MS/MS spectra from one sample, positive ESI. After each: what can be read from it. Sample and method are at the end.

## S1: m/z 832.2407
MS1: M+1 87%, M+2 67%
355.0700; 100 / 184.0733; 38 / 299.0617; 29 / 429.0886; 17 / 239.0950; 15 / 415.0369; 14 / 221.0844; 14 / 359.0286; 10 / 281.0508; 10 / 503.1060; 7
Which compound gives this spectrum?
Likely siloxane background ion. Elutes at 8.9 min. Energy setting: 23.

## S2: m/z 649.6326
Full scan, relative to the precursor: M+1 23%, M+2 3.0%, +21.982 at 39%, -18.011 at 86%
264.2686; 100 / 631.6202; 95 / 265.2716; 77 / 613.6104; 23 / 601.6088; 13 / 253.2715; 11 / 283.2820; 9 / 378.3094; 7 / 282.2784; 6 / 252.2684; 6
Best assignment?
Composition C42H82NO3+; not identified further. The selected precursor is its M+1 isotope peak. Elutes at 8.9 min. Energy setting: 23.

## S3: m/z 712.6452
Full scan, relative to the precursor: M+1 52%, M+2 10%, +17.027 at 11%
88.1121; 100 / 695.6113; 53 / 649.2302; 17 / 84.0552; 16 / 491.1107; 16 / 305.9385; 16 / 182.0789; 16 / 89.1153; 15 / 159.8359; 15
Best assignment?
Ion formula probably C43H86NO6+. Elutes at 8.9 min. Energy setting: 23.

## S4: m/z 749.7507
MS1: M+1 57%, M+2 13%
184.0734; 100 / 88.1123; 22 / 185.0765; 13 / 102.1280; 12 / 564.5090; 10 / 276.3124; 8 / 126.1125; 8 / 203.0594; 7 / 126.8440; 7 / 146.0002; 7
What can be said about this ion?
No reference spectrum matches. No confident formula. Elutes at 8.9 min. Energy setting: 23.

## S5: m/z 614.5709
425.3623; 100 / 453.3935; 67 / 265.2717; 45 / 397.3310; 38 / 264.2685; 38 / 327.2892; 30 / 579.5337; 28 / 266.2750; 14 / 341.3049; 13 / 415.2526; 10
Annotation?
Composition C37H76NO5+; not identified further. Some main peaks are unassigned, so the spectrum may be mixed. The spectrum may be mixed. Elutes at 8.9 min. Energy setting: 23.

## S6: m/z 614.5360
425.3623; 100 <C26H49O4+> / 265.2719; 83 / 453.3935; 79 <C28H53O4+> / 579.5336; 62 / 397.3313; 54 <C24H45O4+> / 264.2686; 50 <C18H34N+> / 327.2885; 46 <C20H39O3+> / 341.3044; 23 <C21H41O3+> / 313.2742; 21 <C19H37O3+> / 266.2756; 19
What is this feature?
Ion formula probably C36H72NO6+. This scan alone may not settle the call. The spectrum may be mixed. Elutes at 8.9 min. Energy setting: 23.

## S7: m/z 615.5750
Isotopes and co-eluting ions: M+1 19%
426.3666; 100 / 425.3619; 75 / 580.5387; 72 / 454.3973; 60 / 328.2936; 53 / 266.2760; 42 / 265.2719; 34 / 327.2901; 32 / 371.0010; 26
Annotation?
Composition C37H76NO5+; not identified further. The selected precursor is its M+1 isotope peak. Elutes at 8.9 min. Energy setting: 23.

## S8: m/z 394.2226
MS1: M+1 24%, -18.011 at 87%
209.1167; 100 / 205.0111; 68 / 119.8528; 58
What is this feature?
Ion formula probably C21H32NO6+. Elutes at 8.9 min. Energy setting: 23.

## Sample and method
Sample origin: Homo sapiens
MS platform: Thermo Orbitrap Exploris 240
Sample: time: 72 hours post infection; strain: HFF-hTERT fibroblasts; material: cultured fibroblast cells; treatment: mock infection; chromatography: Reversed phase; Phenomenex Kinetex C18 (100 x 2.1mm,2.6um)
Project: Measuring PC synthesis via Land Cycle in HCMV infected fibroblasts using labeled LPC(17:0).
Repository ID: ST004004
